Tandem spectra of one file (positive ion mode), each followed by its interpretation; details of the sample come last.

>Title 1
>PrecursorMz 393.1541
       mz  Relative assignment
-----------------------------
  393.154      1.00 precursor
  375.185      0.24
  375.141      0.39
  361.131      0.28
  347.150      0.23 C19H23O6+ (loss of CH2O2)
  315.123      0.33 C18H19O5+ (loss of C2H6O3)
  297.149      0.27 C19H21O3+ (loss of CH4O5)
  297.112      0.23 C18H17O4+ (loss of C2H8O4)
  287.128      0.33 C17H19O4+
  283.133      0.20 C18H19O3+
  269.118      0.27 C17H17O3+
  255.138      0.24 C17H19O2+
  255.102      0.22 C16H15O3+
  227.107      0.28 C15H15O2+
END
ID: C20H25O8+; most likely C20H24O8 as [M+H]+. No structure assigned. Estimated probability 0.90. RT 5.8 min.

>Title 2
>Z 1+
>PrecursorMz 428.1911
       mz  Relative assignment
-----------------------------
  411.166      0.43 C20H27O9+ (loss of NH3)
  393.153      1.00
  379.138      0.50 C19H23O8+ (loss of CH7NO)
  375.141      0.56
  365.160      0.53 C19H25O7+ (loss of CH5NO2)
  361.128      0.49 C19H21O7+ (loss of CH9NO2)
  351.144      0.41 C18H23O7+ (loss of C2H7NO2)
  347.149      0.43 C19H23O6+ (loss of CH7NO3)
  343.117      0.29 C19H19O6+ (loss of CH11NO3)
  333.134      0.74 C18H21O6+ (loss of C2H9NO3)
  329.138      0.32 C19H21O5+ (loss of CH9NO4)
  315.123      0.58 C18H19O5+
  287.128      0.43 C17H19O4+
  114.092      0.32
END
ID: Ion formula C20H30NO9+; adduct and structure open. Estimated probability 1.00. RT 5.8 min.

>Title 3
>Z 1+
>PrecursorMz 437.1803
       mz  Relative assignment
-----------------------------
  419.171      0.76
  401.161      0.66
  359.151      0.92
  341.139      0.88 C20H21O5+ (loss of C2H8O4)
  313.144      0.79
  295.133      0.75 C19H19O3+
  285.112      0.63 C17H17O4+
  281.118      0.69
  271.134      0.64 C17H19O3+
  267.138      0.67 C18H19O2+
  253.122      0.67 C17H17O2+
  227.107      0.68 C15H15O2+
  159.081      0.68 C11H11O+
  117.055      1.00 C5H9O3+
END
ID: C22H29O9+; most likely C22H28O9 as [M+H]+. No structure assigned. Estimated probability 0.88. RT 5.8 min.

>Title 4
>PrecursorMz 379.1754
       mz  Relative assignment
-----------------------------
  379.177      1.00 precursor
  361.166      0.92
  343.154      0.62 C20H23O5+ (loss of 2 H2O)
  319.156      0.58
  315.160      0.77 C19H23O4+ (loss of CH2O2 + H2O)
  301.144      0.71 C18H21O4+ (loss of C2H6O3)
  301.108      0.55 C17H17O5+ (loss of C3H10O2)
  287.129      0.57
  283.133      0.72 C18H19O3+ (loss of C2H8O4)
  273.146      0.50
  273.115      0.54
  255.138      0.64 C17H19O2+
  241.123      0.65 C16H17O2+
  213.091      0.73 C14H13O2+
END
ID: Tentative composition C20H27O7+. Estimated probability 0.81. RT 5.9 min.

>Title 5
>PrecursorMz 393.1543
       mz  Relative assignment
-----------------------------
  393.154      1.00 precursor
  375.186      0.29
  375.138      0.24
  357.170      0.25
  329.139      0.26 C19H21O5+ (loss of CH2O2 + H2O)
  315.124      0.30 C18H19O5+ (loss of C2H6O3)
  301.144      0.25 C18H21O4+ (loss of C2H4O4)
  283.133      0.24 C18H19O3+
  273.113      0.24 C16H17O4+
  269.118      0.32 C17H17O3+
  255.138      0.23 C17H19O2+
  255.101      0.26 C16H15O3+
  241.123      0.27 C16H17O2+
  227.107      0.26 C15H15O2+
END
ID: C20H25O8+; most likely C20H24O8 as [M+H]+. No structure assigned. Estimated probability 0.89. RT 5.9 min.

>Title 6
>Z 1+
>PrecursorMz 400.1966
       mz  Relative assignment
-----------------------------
  383.174      0.28
  365.160      0.54 C19H25O7+ (loss of H2O + NH3)
  365.122      0.18
  351.145      0.24 C18H23O7+ (loss of CH7NO)
  347.149      0.31 C19H23O6+ (loss of 2 H2O + NH3)
  337.165      0.20 C18H25O6+ (loss of CH5NO2)
  333.133      0.24 C18H21O6+ (loss of CH9NO2)
  319.154      0.35 C18H23O5+ (loss of CH7NO3)
  305.139      0.34 C17H21O5+ (loss of C2H9NO3)
  305.102      0.19 C16H17O6+ (loss of C3H13NO2)
  294.113      1.00
  291.123      0.20 C16H19O5+
  287.128      0.26 C17H19O4+
  259.133      0.22 C16H19O3+
END
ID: C19H30NO8+; most likely C19H26O8 as [M+NH4]+. No structure assigned. Estimated probability 0.97. RT 5.9 min.

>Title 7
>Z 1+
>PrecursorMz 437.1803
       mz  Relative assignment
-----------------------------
  419.169      0.95 C22H27O8+ (loss of H2O)
  377.160      0.57 C20H25O7+ (loss of C2H4O2)
  373.167      0.66
  359.151      1.00
  341.139      0.85 C20H21O5+ (loss of C2H8O4)
  313.144      0.91 C19H21O4+
  299.128      0.76 C18H19O4+
  295.133      0.58 C19H19O3+
  271.133      0.66 C17H19O3+
  257.118      0.67 C16H17O3+
  253.123      0.76
  225.127      0.68 C16H17O+
  211.112      0.57 C15H15O+
  157.101      0.59 C12H13+
END
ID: C22H29O9+; most likely C22H28O9 as [M+H]+. No structure assigned. Estimated probability 0.93. RT 5.9 min.

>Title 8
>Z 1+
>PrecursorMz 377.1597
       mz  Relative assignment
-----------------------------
  377.160      1.00 precursor
  359.151      0.46
  345.141      0.41
  331.154      0.30 C19H23O5+ (loss of CH2O2)
  317.141      0.30
  313.144      0.23 C19H21O4+ (loss of CH2O2 + H2O)
  299.129      0.32
  285.149      0.27 C18H21O3+ (loss of C2H4O4)
  281.117      0.26 C18H17O3+ (loss of C2H8O4)
  271.133      0.30 C17H19O3+
  257.118      0.23 C16H17O3+
  253.124      0.22
  239.108      0.21
  211.112      0.32 C15H15O+
END
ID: Ion formula C20H25O7+; adduct and structure open. Estimated probability 1.00. RT 5.9 min.

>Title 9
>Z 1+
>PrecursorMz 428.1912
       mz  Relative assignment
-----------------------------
  411.166      0.60 C20H27O9+ (loss of NH3)
  393.152      1.00
  379.138      0.61 C19H23O8+ (loss of CH7NO)
  375.186      0.34
  375.140      0.43
  365.160      0.49 C19H25O7+ (loss of CH5NO2)
  361.128      0.56 C19H21O7+ (loss of CH9NO2)
  351.145      0.44
  347.149      0.50 C19H23O6+ (loss of CH7NO3)
  333.134      0.79 C18H21O6+ (loss of C2H9NO3)
  315.123      0.52 C18H19O5+
  287.128      0.53 C17H19O4+
  273.112      0.39
  227.108      0.36
END
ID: C20H30NO9+; most likely C20H26O9 as [M+NH4]+. No structure assigned. Estimated probability 0.95. RT 6.0 min.

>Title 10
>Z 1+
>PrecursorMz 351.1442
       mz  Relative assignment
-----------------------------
  351.144      1.00 precursor
  333.171      0.59
  333.133      0.64 C18H21O6+ (loss of H2O)
  305.139      0.46 C17H21O5+ (loss of CH2O2)
  291.124      0.46
  287.129      0.39 C17H19O4+ (loss of CH2O2 + H2O)
  273.113      0.51 C16H17O4+ (loss of C2H6O3)
  259.133      0.41 C16H19O3+ (loss of C2H4O4)
  245.117      0.53 C15H17O3+
  231.101      0.38 C14H15O3+
  227.107      0.42 C15H15O2+
  217.123      0.40 C14H17O2+
  185.096      0.39 C13H13O+
  157.101      0.42 C12H13+
END
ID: C18H23O7+; most likely C18H22O7 as [M+H]+. No structure assigned. Estimated probability 0.89. RT 6.0 min.

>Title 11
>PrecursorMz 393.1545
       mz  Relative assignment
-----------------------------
  393.153      1.00 precursor
  375.139      0.26
  329.176      0.19
  329.139      0.22 C19H21O5+ (loss of CH2O2 + H2O)
  315.123      0.28 C18H19O5+ (loss of C2H6O3)
  301.144      0.22 C18H21O4+ (loss of C2H4O4)
  297.149      0.20 C19H21O3+ (loss of CH4O5)
  287.128      0.20 C17H19O4+
  283.133      0.19 C18H19O3+
  269.119      0.21
  255.140      0.20
  241.123      0.20
  227.107      0.30 C15H15O2+
  213.091      0.19 C14H13O2+
END
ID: C20H25O8+; most likely C20H24O8 as [M+H]+. No structure assigned. Estimated probability 0.90. RT 6.0 min.

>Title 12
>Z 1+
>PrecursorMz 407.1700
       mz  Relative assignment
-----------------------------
  407.170      1.00 precursor
  389.157      0.41
  375.150      0.22
  361.165      0.26 C20H25O6+ (loss of CH2O2)
  347.150      0.21
  343.154      0.32 C20H23O5+ (loss of CH2O2 + H2O)
  329.139      0.42
  315.124      0.21
  311.128      0.31 C19H19O4+ (loss of C2H8O4)
  283.133      0.32 C18H19O3+
  269.117      0.31 C17H17O3+
  255.138      0.20 C17H19O2+
  241.124      0.27
  227.107      0.24 C15H15O2+
END
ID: C21H27O8+; most likely C21H26O8 as [M+H]+. No structure assigned. Estimated probability 0.91. RT 6.0 min.

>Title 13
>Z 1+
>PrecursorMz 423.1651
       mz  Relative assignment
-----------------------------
  423.165      1.00 precursor
  405.147      0.30
  377.157      0.26
  373.126      0.26
  359.150      0.27 C20H23O6+ (loss of CH2O2 + H2O)
  345.134      0.37 C19H21O6+ (loss of C2H6O3)
  327.123      0.26 C19H19O5+ (loss of C2H8O4)
  313.144      0.28 C19H21O4+
  299.128      0.42 C18H19O4+
  285.116      0.26
  257.118      0.33 C16H17O3+
  239.109      0.30
  215.107      0.27 C14H15O2+
  211.113      0.28
END
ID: C21H27O9+; most likely C21H26O9 as [M+H]+. No structure assigned. Estimated probability 0.85. RT 6.1 min.

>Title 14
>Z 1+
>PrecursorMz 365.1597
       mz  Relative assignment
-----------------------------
  365.160      1.00 precursor
  347.187      0.31
  347.150      0.64 C19H23O6+ (loss of H2O)
  329.138      0.43 C19H21O5+ (loss of 2 H2O)
  319.155      0.39 C18H23O5+ (loss of CH2O2)
  305.140      0.42
  301.144      0.56 C18H21O4+ (loss of CH2O2 + H2O)
  287.128      0.48 C17H19O4+ (loss of C2H6O3)
  273.146      0.32
  259.133      0.38 C16H19O3+
  245.117      0.37 C15H17O3+
  241.123      0.45 C16H17O2+
  227.107      0.40 C15H15O2+
  199.112      0.32 C14H15O+
END
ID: C19H25O7+; most likely C19H24O7 as [M+H]+. No structure assigned. Estimated probability 0.87. RT 6.1 min.

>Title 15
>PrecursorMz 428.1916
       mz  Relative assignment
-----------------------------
  411.162      0.40
  393.152      1.00
  379.138      0.64 C19H23O8+ (loss of CH7NO)
  375.184      0.40
  375.138      0.45
  365.159      0.56 C19H25O7+ (loss of CH5NO2)
  361.128      0.51 C19H21O7+ (loss of CH9NO2)
  351.144      0.47 C18H23O7+ (loss of C2H7NO2)
  347.149      0.45 C19H23O6+ (loss of CH7NO3)
  333.134      0.77 C18H21O6+ (loss of C2H9NO3)
  315.123      0.53 C18H19O5+
  301.107      0.40 C17H17O5+
  287.128      0.41 C17H19O4+
  273.112      0.44
END
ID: C20H30NO9+; most likely C20H26O9 as [M+NH4]+. No structure assigned. Estimated probability 0.95. RT 6.1 min.

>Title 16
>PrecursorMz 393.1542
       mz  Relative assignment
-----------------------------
  393.153      1.00 precursor
  375.186      0.29
  361.175      0.31
  343.161      0.41
  333.135      0.29
  329.176      0.27
  329.141      0.37
  315.159      0.32 C19H23O4+ (loss of CH2O4)
  315.123      0.39 C18H19O5+ (loss of C2H6O3)
  301.144      0.32
  297.112      0.27 C18H17O4+ (loss of C2H8O4)
  287.128      0.29 C17H19O4+
  241.122      0.30 C16H17O2+
  227.107      0.27 C15H15O2+
END
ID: Tentative composition C20H25O8+. Estimated probability 0.84. RT 6.1 min.

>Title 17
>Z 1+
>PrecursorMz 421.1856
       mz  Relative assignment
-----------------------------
  405.147      0.70
  391.136      0.84
  345.133      0.99 C19H21O6+ (loss of C3H8O2)
  327.159      0.67 C20H23O4+ (loss of C2H6O4)
  317.139      0.89 C18H21O5+
  313.144      0.73 C19H21O4+
  299.128      1.00 C18H19O4+
  285.145      0.69
  285.117      0.67
  281.117      0.67
  257.117      0.86 C16H17O3+
  253.122      0.73 C17H17O2+
  227.107      0.68 C15H15O2+
  211.112      0.73 C15H15O+
END
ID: C22H29O8+; most likely C22H28O8 as [M+H]+. No structure assigned. Estimated probability 0.82. RT 6.2 min.

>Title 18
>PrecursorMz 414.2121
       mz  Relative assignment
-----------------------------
  397.195      0.42
  379.179      1.00
  379.138      0.43
  361.165      0.61 C20H25O6+ (loss of 2 H2O + NH3)
  351.144      0.50 C18H23O7+ (loss of C2H9NO)
  347.149      0.60 C19H23O6+ (loss of CH9NO2)
  337.128      0.41 C17H21O7+ (loss of C3H11NO)
  333.171      0.44
  319.154      0.59 C18H23O5+ (loss of C2H9NO3)
  319.118      0.63 C17H19O6+ (loss of C3H13NO2)
  301.144      0.59 C18H21O4+
  301.108      0.48 C17H17O5+
  273.147      0.49
  259.133      0.48
END
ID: C20H32NO8+; most likely C20H28O8 as [M+NH4]+. No structure assigned. Estimated probability 0.99. RT 6.3 min.

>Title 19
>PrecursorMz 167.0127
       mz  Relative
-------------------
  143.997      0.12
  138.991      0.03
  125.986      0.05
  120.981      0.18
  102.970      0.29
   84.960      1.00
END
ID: Likely inorganic or metal-containing ion. Estimated probability 0.80. RT 6.4 min.

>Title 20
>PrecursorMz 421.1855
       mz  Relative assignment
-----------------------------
  403.176      0.86
  389.162      0.60
  385.165      0.74 C22H25O6+ (loss of 2 H2O)
  371.150      0.63
  357.171      0.75 C21H25O5+ (loss of CH2O2 + H2O)
  343.155      1.00 C20H23O5+ (loss of C2H6O3)
  325.144      0.74 C20H21O4+ (loss of C2H8O4)
  315.160      0.59 C19H23O4+
  315.123      0.58 C18H19O5+
  311.128      0.82 C19H19O4+
  297.149      0.97 C19H21O3+
  255.138      0.60 C17H19O2+
  171.117      0.60 C13H15+
  117.055      0.56 C5H9O3+
END
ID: C22H29O8+; most likely C22H28O8 as [M+H]+. No structure assigned. Estimated probability 0.85. RT 6.4 min.

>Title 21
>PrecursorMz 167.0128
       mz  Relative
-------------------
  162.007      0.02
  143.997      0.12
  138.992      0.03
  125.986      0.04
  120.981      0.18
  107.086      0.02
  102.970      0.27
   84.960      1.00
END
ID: Likely inorganic or metal-containing ion. Estimated probability 0.80. RT 6.5 min.

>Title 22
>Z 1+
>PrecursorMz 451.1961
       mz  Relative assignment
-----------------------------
  433.188      0.54
  415.174      0.63 C23H27O7+ (loss of 2 H2O)
  383.148      0.50 C22H23O6+ (loss of CH8O3)
  373.168      0.62
  355.155      1.00 C21H23O5+ (loss of C2H8O4)
  341.139      0.60 C20H21O5+
  327.160      0.59 C20H23O4+
  313.143      0.72 C19H21O4+
  295.134      0.49
  271.134      0.48 C17H19O3+
  257.117      0.51 C16H17O3+
  239.107      0.53 C16H15O2+
  227.107      0.56 C15H15O2+
  147.080      0.52 C10H11O+
END
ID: C23H31O9+; most likely C23H30O9 as [M+H]+. No structure assigned. Estimated probability 0.75. RT 6.5 min.

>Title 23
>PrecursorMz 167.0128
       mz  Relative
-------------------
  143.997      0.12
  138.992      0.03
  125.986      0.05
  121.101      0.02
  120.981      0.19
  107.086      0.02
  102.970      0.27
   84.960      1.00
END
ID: Likely inorganic or metal-containing ion. Estimated probability 0.80. RT 6.6 min.

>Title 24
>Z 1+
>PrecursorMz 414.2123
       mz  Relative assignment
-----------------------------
  397.191      0.42
  379.178      1.00
  379.131      0.37
  365.163      0.46
  365.120      0.50
  361.165      0.55 C20H25O6+ (loss of 2 H2O + NH3)
  351.144      0.48 C18H23O7+ (loss of C2H9NO)
  347.149      0.62 C19H23O6+ (loss of CH9NO2)
  333.170      0.56 C19H25O5+ (loss of CH7NO3)
  329.138      0.42 C19H21O5+ (loss of CH11NO3)
  319.155      0.62 C18H23O5+ (loss of C2H9NO3)
  319.118      0.48 C17H19O6+ (loss of C3H13NO2)
  301.143      0.54 C18H21O4+
  259.133      0.40
END
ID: C20H32NO8+; most likely C20H28O8 as [M+NH4]+. No structure assigned. Estimated probability 0.98. RT 6.6 min.

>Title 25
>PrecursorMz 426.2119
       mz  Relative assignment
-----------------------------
  409.191      0.77
  391.177      1.00
  377.164      0.35
  373.166      0.59 C21H25O6+ (loss of 2 H2O + NH3)
  363.181      0.47 C20H27O6+ (loss of CH5NO2)
  359.149      0.54 C20H23O6+ (loss of CH9NO2)
  345.170      0.45 C20H25O5+ (loss of CH7NO3)
  331.155      0.77 C19H23O5+ (loss of C2H9NO3)
  331.117      0.33 C18H19O6+ (loss of C3H13NO2)
  313.143      0.52 C19H21O4+
  303.123      0.32
  299.128      0.31 C18H19O4+
  285.149      0.34 C18H21O3+
  257.117      0.32
END
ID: C21H32NO8+; most likely C21H28O8 as [M+NH4]+. No structure assigned. Estimated probability 0.95. RT 6.6 min.

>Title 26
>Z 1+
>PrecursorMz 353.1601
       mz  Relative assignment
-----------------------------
  353.159      0.70 precursor
  335.146      0.94
  317.134      0.88
  303.123      0.49 C17H19O5+ (loss of CH6O2)
  293.139      0.56 C16H21O5+ (loss of C2H4O2)
  289.143      0.54 C17H21O4+ (loss of CH2O2 + H2O)
  275.126      1.00
  257.117      0.59 C16H17O3+ (loss of C2H8O4)
  235.090      0.85
  233.117      0.48 C14H17O3+
  229.122      0.59 C15H17O2+
  215.107      0.81 C14H15O2+
  187.112      0.51 C13H15O+
  173.096      0.51 C12H13O+
END
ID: C18H25O7+; most likely C18H24O7 as [M+H]+. No structure assigned. Estimated probability 0.85. RT 6.6 min.

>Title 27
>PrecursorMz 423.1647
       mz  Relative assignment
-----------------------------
  423.163      1.00 precursor
  405.197      0.29
  345.172      0.23
  345.131      0.29
  327.159      0.31 C20H23O4+ (loss of CH4O5)
  327.122      0.23 C19H19O5+ (loss of C2H8O4)
  317.138      0.23 C18H21O5+
  299.164      0.31 C19H23O3+
  285.148      0.21 C18H21O3+
  285.113      0.31 C17H17O4+
  281.154      0.22 C19H21O2+
  271.132      0.23
  257.118      0.27
  229.123      0.22 C15H17O2+
END
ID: C21H27O9+; most likely C21H26O9 as [M+H]+. No structure assigned. Estimated probability 0.87. RT 6.7 min.

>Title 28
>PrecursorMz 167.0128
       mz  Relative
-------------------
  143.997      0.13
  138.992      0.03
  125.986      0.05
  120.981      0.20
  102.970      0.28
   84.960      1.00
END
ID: Likely inorganic or metal-containing ion. Estimated probability 0.80. RT 6.7 min.

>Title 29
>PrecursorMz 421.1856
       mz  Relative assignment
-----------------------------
  403.173      1.00
  389.161      0.64
  375.181      0.63 C21H27O6+ (loss of CH2O2)
  361.165      0.60 C20H25O6+ (loss of C2H4O2)
  357.170      0.76 C21H25O5+ (loss of CH2O2 + H2O)
  343.154      0.88 C20H23O5+ (loss of C2H6O3)
  325.144      0.61 C20H21O4+ (loss of C2H8O4)
  315.160      0.75 C19H23O4+
  311.129      0.62 C19H19O4+
  297.148      0.78 C19H21O3+
  283.133      0.74 C18H19O3+
  265.124      0.71
  255.138      0.69 C17H19O2+
  227.107      0.60 C15H15O2+
END
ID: C22H29O8+; most likely C22H28O8 as [M+H]+. No structure assigned. Estimated probability 0.90. RT 6.7 min.

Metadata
Source given for the study: environmental samples
Acquired on: Q Exactive
Study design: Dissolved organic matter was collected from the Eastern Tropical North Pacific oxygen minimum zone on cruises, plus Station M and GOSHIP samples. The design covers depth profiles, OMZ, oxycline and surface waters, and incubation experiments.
Extract: solid phase extraction (PPL), methanol
Material: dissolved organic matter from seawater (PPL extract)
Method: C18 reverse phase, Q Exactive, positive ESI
Project: Lab ETNP 2017 and 2018
